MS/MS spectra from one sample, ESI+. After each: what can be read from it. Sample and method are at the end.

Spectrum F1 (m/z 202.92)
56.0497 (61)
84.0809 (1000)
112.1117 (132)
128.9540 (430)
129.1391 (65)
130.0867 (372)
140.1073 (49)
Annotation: Unassigned. It comes off at 11.8 min.

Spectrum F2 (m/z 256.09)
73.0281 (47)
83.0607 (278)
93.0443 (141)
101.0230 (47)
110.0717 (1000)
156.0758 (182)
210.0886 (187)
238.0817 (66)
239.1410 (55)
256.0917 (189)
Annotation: Fragments with one fitting formula: 93.0443 C5H5N2+, 83.0607 C4H7N2+. It comes off at 11.8 min.

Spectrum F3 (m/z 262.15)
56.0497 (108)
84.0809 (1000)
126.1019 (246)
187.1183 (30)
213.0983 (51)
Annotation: Fragments with one fitting formula: 56.0497 C3H6N+. It comes off at 11.8 min.

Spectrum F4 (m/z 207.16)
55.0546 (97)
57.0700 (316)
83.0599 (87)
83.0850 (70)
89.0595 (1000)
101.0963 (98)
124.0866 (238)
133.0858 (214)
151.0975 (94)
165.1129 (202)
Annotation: Fragments with one fitting formula: 133.0858 C6H13O3+, 124.0866 C6H10N3+, 101.0963 C6H13O+, 89.0595 C4H9O2+, 83.0599 C4H7N2+, 57.0700 C4H9+. It comes off at 11.8 min.

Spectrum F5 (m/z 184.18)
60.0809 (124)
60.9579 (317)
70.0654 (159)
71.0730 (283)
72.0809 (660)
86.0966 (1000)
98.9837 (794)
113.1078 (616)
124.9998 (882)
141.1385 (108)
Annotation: Fragments with one fitting formula: 141.1385 C8H17N2+, 113.1078 C6H13N2+, 86.0966 C5H12N+, 72.0809 C4H10N+, 70.0654 C4H8N+, 60.0809 C3H10N+. It comes off at 11.8 min.

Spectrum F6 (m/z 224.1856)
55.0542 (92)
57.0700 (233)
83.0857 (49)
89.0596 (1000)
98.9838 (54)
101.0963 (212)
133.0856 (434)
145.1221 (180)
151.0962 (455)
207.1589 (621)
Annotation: No annotation. It comes off at 11.8 min.

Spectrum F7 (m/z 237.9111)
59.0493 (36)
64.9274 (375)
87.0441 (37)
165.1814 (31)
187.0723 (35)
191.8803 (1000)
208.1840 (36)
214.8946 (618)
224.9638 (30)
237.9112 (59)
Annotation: Reads as inorganic or metal-containing ion. (p = 0.80). It comes off at 11.7 min.

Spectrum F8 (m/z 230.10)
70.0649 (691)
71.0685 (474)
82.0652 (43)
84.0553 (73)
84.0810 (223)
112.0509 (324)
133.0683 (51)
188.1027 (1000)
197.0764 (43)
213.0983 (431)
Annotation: Fragments with one fitting formula: 84.0810 C5H10N+, 84.0553 C3H6N3+, 70.0649 C4H8N+. It comes off at 11.8 min.

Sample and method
Source: Homo sapiens
Instrument: Q Exactive
Study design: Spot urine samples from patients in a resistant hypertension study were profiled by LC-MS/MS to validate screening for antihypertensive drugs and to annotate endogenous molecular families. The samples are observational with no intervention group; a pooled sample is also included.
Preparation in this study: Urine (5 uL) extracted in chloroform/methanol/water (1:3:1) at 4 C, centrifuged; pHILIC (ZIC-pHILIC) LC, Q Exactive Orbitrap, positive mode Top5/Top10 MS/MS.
Method: pHILIC, Q Exactive, positive mode MS/MS
Clinical group: resistant hypertension patients
Extract: chloroform/methanol/water (1:3:1)
Smoking: NonSmoker
Material: urine
Data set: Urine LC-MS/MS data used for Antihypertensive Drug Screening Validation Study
